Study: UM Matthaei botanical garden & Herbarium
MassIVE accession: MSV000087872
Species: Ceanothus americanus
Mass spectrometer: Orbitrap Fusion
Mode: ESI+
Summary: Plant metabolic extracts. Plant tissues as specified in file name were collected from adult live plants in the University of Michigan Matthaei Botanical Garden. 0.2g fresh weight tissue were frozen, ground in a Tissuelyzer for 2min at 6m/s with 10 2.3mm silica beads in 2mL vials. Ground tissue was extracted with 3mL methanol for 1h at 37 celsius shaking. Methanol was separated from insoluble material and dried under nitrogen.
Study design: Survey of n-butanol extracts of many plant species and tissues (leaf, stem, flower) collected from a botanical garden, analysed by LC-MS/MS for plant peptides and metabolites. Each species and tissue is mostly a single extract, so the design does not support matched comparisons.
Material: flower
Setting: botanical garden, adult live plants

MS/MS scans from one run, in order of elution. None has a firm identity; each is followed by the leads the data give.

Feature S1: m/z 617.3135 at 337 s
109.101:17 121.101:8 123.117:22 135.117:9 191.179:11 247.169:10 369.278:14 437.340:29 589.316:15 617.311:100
Best ion formula, uncertain: C38H41N4O4+. A better scan would help confirm this.
Annotated peaks: 109.101: C8H13+ | 121.101: C9H13+ | 123.117: C9H15+ | 135.117: C10H15+ | 191.179: C14H23+ | 247.169: C16H23O2+ | 589.316: C37H41N4O3+ | 617.311: precursor

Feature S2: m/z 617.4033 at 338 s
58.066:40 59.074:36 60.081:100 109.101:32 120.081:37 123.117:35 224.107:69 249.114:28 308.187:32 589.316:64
Fragments with one fitting formula: 123.117 C9H15+, 120.081 C8H10N+, 109.101 C8H13+, 60.081 C3H10N+, 58.066 C3H8N+.

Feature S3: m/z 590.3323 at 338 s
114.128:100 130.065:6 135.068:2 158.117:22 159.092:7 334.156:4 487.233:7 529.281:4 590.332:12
Best ion formula, uncertain: C33H44N5O5+. Likely class: Carboxylic acids and derivatives.
Annotated peaks: 114.128: C7H16N+ | 130.065: C9H8N+ | 158.117: C8H16NO2+ | 159.092: C10H11N2+ | 334.156: C20H20N3O2+ | 487.233: C28H31N4O4+ | 590.332: precursor

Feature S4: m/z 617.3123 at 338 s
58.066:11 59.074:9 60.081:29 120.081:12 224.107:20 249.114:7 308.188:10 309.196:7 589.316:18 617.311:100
Likely formula C38H41N4O4 ([M]+, ion C38H41N4O4+).
Annotated peaks: 58.066: C3H8N+ | 60.081: C3H10N+ | 120.081: C8H10N+ | 224.107: C15H14NO+ | 249.114: C15H13N4+ | 308.188: C20H24N2O+• | 309.196: C20H25N2O+ | 589.316: C37H41N4O3+ | 617.311: precursor
Possible structures for C38H41N4O4 [M]+ (probability): C[N+](C)(C)C(Cc1ccccc1)C(=O)NC1C(O)=NC(Cc2ccccc2)C(O)=NC=Cc2ccc(cc2)OC1c1ccccc1 (in silico) 0.10 | something else 0.90

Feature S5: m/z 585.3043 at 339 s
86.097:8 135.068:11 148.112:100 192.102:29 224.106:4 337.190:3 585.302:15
Fragments with one fitting formula: 148.112 C10H14N+, 86.097 C5H12N+.

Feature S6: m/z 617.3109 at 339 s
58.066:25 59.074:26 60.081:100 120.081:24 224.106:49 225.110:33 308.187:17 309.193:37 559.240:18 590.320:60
Best ion formula, uncertain: C38H41N4O4+.
Annotated peaks: 58.066: C3H8N+ | 60.081: C3H10N+ | 120.081: C8H10N+ | 224.106: C15H14NO+ | 225.110: C10H15N3O3+• | 308.187: C17H26NO4+

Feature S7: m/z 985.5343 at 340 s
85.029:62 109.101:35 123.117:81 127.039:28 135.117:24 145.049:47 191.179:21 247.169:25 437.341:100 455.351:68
Best ion formula, uncertain: C50H81O19+.
Annotated peaks: 85.029: C4H5O2+ | 109.101: C8H13+ | 123.117: C9H15+ | 127.039: C6H7O3+ | 135.117: C10H15+ | 145.049: C6H9O4+ | 191.179: C14H23+ | 247.169: C16H23O2+ | 437.341: C30H45O2+ | 455.351: C30H47O3+

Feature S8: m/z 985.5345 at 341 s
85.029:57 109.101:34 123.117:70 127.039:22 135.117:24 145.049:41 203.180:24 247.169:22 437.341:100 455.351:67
Best ion formula, uncertain: C50H81O19+.
Annotated peaks: 85.029: C4H5O2+ | 109.101: C8H13+ | 123.117: C9H15+ | 127.039: C6H7O3+ | 135.117: C10H15+ | 145.049: C6H9O4+ | 203.180: C15H23+ | 247.169: C16H23O2+ | 437.341: C30H45O2+ | 455.351: C30H47O3+
